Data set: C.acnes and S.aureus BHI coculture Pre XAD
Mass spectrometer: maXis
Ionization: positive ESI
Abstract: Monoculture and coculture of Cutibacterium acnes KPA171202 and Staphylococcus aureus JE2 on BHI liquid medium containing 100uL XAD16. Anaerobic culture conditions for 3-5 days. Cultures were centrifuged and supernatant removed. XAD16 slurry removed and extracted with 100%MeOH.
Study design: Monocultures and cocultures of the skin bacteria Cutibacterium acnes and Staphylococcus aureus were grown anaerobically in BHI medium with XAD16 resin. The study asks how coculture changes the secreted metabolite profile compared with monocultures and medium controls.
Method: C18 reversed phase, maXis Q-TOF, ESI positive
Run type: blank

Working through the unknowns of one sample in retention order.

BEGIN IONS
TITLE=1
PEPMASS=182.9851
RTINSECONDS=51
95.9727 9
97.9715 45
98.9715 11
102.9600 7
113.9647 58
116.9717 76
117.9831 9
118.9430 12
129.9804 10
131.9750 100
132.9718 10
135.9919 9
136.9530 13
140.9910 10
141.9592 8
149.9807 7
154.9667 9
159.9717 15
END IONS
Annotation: Likely inorganic or metal-containing ion.

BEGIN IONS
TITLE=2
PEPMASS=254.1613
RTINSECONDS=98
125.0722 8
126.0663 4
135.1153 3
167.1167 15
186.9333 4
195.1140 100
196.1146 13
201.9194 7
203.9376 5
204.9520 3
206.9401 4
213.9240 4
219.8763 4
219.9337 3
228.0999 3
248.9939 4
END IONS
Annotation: Composition C11H20N5O2+; not identified further. This scan alone may not settle the call.

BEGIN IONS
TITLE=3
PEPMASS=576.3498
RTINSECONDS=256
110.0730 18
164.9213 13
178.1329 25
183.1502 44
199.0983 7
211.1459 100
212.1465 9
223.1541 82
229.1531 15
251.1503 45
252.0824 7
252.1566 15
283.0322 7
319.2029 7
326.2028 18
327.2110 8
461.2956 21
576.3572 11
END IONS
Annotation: Likely formula C28H45N7O6 ([M+H]+, ion C28H46N7O6+).
Candidates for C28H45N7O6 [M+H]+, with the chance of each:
- CC(C)CC(NC(=O)C1CCCN1C(=O)C(CC(C)C)NC(=O)C(N)Cc1cnc[nH]1)C(=O)N1CCCC1C(=O)O (0.30)
- CCC(C)C(NC(=O)C1CCCN1C(=O)C(NC(=O)C(N)Cc1cnc[nH]1)C(C)CC)C(=O)N1CCCC1C(=O)O (in silico) (0.04)
- CCC(C)C(NC(=O)C(N)Cc1cnc[nH]1)C(=O)N1CCCC1C(=O)NC(CC(C)C)C(=O)N1CCCC1C(=O)O (in silico) (0.03)
- not listed (0.63)
Fragment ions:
- 199.0983 C11H11N4+
- 223.1541 C10H23O5+
- 251.1503 C12H19N4O2+
- 319.2029 C18H27N2O3+
- 326.2028 C11H28N5O6+
- 461.2956 C19H39N7O6+•
- 576.3572 precursor

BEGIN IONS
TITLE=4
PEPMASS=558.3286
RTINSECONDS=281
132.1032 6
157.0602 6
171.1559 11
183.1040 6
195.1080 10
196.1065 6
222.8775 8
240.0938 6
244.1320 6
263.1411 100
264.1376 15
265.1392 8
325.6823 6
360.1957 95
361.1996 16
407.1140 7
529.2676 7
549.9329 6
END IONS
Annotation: [M+H]+ of C29H43N5O6; a weak lead is CC(C)C(N)C(=O)NC(C(=O)N1CCCC1C(=O)N1CCCC1C(=O)NC(Cc1ccccc1)C(=O)O)C(C)C or something close to it.

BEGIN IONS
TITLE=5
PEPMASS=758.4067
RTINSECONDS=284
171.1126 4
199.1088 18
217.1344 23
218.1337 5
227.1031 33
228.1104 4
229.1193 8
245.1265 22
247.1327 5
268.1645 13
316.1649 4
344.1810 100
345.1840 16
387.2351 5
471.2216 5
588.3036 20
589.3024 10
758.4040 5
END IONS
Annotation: Likely formula C37H55N7O10 ([M+H]+, ion C37H56N7O10+).
Candidates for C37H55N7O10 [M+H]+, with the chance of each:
- CC(NC(=O)C(N)C(C)C)C(=O)N1CCCC1C(=O)NC(Cc1ccccc1)C(=O)N1CCCC1C(=O)NC(CCC(=O)O)C(=O)NC(C(=O)O)C(C)C (in silico) (0.22)
- not listed (0.78)
Fragment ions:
- 171.1126 C8H15N2O2+
- 217.1344 C13H17N2O+
- 316.1649 C17H22N3O3+
- 344.1810 C15H26N3O6+
- 589.3024 C32H45O10+
- 758.4040 precursor

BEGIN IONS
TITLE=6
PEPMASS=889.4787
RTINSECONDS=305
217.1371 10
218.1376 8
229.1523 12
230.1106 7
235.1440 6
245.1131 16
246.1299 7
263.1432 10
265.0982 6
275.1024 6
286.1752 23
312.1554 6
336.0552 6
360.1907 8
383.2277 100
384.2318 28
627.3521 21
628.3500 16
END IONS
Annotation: [M+H]+ of C46H64N8O10; a weak lead is CCC(C)C(NC(=O)C1CCCN1C(=O)CNC(=O)C1CCCN1C(=O)C(Cc1ccccc1)NC(=O)C1CCCN1C(=O)C(Cc1ccc(O)cc1)NC(=O)C(N)C(C)C)C(=O)O or something close to it.
Candidates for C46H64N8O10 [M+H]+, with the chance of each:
- CCC(C)C(NC(=O)C1CCCN1C(=O)CNC(=O)C1CCCN1C(=O)C(Cc1ccccc1)NC(=O)C1CCCN1C(=O)C(Cc1ccc(O)cc1)NC(=O)C(N)C(C)C)C(=O)O (0.38)
- not listed (0.62)
Fragment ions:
- 235.1440 C13H19N2O2+
- 245.1131 C10H17N2O5+
- 246.1299 C7H16N7O3+
- 263.1432 C19H19O+
- 265.0982 C16H13N2O2+
- 275.1024 C14H15N2O4+
- 286.1752 C13H24N3O4+
- 360.1907 C19H26N3O4+

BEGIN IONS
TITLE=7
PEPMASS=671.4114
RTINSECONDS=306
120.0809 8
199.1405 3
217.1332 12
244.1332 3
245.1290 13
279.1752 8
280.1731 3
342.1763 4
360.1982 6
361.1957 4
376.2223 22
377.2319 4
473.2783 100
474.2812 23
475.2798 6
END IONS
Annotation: [M+H]+ of C35H54N6O7; a weak lead is CC(C)CC(NC(=O)C(Cc1ccccc1)NC(=O)C1CCCN1C(=O)C1CCCN1C(=O)C(NC(=O)C(N)C(C)C)C(C)C)C(=O)O or something close to it.
Candidates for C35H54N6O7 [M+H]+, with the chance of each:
- CC(C)CC(NC(=O)C(Cc1ccccc1)NC(=O)C1CCCN1C(=O)C1CCCN1C(=O)C(NC(=O)C(N)C(C)C)C(C)C)C(=O)O (0.58)
- CCC(C)C(NC(=O)C(Cc1ccccc1)NC(=O)C1CCCN1C(=O)C1CCCN1C(=O)C(NC(=O)C(N)C(C)C)C(C)C)C(=O)O (in silico) (0.05)
- not listed (0.37)
Fragment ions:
- 120.0809 C8H10N+
- 217.1332 C13H17N2O+
- 245.1290 C14H17N2O2+
- 279.1752 C20H23O+
- 342.1763 C14H24N5O5+
- 376.2223 C20H30N3O4+

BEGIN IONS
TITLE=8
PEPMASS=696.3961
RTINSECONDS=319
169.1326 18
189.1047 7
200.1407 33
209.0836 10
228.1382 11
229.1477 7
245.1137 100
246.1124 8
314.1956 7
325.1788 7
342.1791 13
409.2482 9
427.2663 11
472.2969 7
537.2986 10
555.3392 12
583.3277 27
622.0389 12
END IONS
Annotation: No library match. No confident formula.

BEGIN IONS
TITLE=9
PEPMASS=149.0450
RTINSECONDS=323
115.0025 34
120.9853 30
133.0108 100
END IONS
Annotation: Ion formula probably C5H9O5+. This scan alone may not settle the call. Some main peaks are unassigned, so the spectrum may be mixed.

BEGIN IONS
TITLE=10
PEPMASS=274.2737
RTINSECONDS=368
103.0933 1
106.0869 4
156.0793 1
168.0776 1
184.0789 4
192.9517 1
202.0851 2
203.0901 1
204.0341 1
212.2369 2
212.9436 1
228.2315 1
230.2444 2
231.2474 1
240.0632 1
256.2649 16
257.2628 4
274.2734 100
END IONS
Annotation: Composition C16H36NO2+; not identified further.

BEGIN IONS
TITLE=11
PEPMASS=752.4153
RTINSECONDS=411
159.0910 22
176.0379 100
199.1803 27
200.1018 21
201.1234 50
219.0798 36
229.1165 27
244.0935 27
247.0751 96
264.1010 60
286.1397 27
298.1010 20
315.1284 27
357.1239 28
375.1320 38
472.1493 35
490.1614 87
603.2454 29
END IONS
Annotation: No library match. No confident formula. Low-mass fragments fit 159.0910 C10H11N2+.

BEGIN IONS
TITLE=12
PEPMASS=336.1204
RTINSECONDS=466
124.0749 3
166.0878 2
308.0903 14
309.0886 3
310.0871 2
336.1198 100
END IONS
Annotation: Ion formula probably C18H19NNaO4+.
Fragment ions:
- 124.0749 C7H10NO+
- 308.0903 C16H15NNaO4+ (loss of C2H4)
- 336.1198 precursor

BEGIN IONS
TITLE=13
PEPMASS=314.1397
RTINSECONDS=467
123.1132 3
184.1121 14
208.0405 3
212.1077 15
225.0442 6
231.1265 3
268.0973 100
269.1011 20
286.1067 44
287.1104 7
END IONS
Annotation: Likely Coumarin 314, CCOC(=O)c1cc2cc3c4c(c2oc1=O)CCCN4CCC3 (C18H19NO4, [M+H]+).
Candidates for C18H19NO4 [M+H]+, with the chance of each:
- Coumarin 314, CCOC(=O)c1cc2cc3c4c(c2oc1=O)CCCN4CCC3 (0.88)
- not listed (0.12)
Fragment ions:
- 184.1121 C13H14N+
- 212.1077 C14H14NO+
- 268.0973 C16H14NO3+ (loss of C2H6O)
- 286.1067 C16H16NO4+ (loss of C2H4)

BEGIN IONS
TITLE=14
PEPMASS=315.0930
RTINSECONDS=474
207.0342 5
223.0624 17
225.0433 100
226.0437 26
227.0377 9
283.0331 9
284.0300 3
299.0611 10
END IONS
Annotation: Likely siloxane background ion.

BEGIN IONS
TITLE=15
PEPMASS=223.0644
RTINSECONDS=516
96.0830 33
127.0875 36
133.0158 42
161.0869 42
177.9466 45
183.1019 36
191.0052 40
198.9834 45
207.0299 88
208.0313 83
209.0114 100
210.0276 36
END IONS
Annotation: Likely siloxane background ion. This scan alone may not settle the call.

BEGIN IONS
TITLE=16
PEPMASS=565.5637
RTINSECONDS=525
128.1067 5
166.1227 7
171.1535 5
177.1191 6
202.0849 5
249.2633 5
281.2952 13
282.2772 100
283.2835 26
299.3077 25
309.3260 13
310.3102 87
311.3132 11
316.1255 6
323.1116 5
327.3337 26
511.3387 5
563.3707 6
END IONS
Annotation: Composition C36H73N2O2+; not identified further. This scan alone may not settle the call.

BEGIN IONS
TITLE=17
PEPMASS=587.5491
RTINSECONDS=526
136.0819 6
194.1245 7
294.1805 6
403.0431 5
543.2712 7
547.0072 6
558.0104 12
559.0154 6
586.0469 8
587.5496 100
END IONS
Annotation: Composition C36H72N2NaO2+; not identified further. This ion alone may not settle the call.

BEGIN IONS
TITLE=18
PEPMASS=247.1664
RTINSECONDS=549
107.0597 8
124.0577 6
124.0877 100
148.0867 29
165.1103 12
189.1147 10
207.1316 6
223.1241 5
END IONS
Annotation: Ion formula probably C12H19N6+.
Fragment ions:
- 107.0597 C6H7N2+
- 124.0877 C6H10N3+
- 148.0867 C8H10N3+ (loss of C4H9N3)

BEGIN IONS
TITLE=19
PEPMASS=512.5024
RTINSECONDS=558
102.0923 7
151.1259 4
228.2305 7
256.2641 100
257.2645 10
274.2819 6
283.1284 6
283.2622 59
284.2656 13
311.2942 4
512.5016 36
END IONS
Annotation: Composition C32H66NO3+; not identified further. This scan alone may not settle the call.
Fragment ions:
- 102.0923 C5H12NO+
- 256.2641 C16H34NO+
- 283.2622 C18H35O2+
- 512.5016 precursor

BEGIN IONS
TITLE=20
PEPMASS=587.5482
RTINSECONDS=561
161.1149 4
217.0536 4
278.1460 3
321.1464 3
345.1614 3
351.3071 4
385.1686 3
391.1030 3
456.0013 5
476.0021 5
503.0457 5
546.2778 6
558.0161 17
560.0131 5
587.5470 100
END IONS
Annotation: Composition C36H72N2NaO2+; not identified further. This ion alone may not settle the call.

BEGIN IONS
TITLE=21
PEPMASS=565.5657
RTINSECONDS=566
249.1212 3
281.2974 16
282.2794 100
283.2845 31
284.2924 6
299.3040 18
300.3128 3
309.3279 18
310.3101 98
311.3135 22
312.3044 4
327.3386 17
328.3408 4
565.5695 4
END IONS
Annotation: Likely N-[2-(hexadecanoylamino)ethyl]octadecanamide, CCCCCCCCCCCCCCCCCC(=O)NCCNC(=O)CCCCCCCCCCCCCCC or a close isomer (C36H72N2O2, [M+H]+). Class: Fatty Acyls. This scan alone may not settle the call.
Candidates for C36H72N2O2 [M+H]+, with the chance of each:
- N-[2-(hexadecanoylamino)ethyl]octadecanamide, CCCCCCCCCCCCCCCCCC(=O)NCCNC(=O)CCCCCCCCCCCCCCC (0.74)
- not listed (0.26)
Fragment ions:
- 282.2794 C18H36NO+
- 309.3279 C20H41N2+
- 310.3101 C20H40NO+
- 327.3386 C20H43N2O+
- 565.5695 precursor

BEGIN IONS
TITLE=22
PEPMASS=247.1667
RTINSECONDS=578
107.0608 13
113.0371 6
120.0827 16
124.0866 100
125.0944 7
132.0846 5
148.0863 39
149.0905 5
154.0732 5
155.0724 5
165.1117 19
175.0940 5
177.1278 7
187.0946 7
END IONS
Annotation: Ion formula probably C12H19N6+. This scan alone may not settle the call.
Fragment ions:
- 107.0608 C6H7N2+
- 124.0866 C6H10N3+
- 148.0863 C8H10N3+ (loss of C4H9N3)

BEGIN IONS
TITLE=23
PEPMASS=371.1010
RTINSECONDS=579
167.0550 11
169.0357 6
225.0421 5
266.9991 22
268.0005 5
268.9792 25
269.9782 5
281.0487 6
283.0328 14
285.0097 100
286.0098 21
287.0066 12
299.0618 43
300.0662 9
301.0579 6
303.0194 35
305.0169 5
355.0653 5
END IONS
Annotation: Likely siloxane background ion.

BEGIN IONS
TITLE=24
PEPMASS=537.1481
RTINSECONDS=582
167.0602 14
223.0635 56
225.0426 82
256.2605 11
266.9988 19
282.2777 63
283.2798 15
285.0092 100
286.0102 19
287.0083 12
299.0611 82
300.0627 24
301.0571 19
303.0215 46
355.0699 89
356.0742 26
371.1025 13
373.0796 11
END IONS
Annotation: Likely siloxane background ion.

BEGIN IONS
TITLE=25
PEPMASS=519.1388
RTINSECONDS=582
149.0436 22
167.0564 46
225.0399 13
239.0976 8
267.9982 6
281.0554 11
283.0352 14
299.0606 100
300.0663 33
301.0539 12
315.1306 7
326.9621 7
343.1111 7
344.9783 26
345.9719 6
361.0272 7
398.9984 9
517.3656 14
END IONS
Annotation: Likely siloxane background ion.
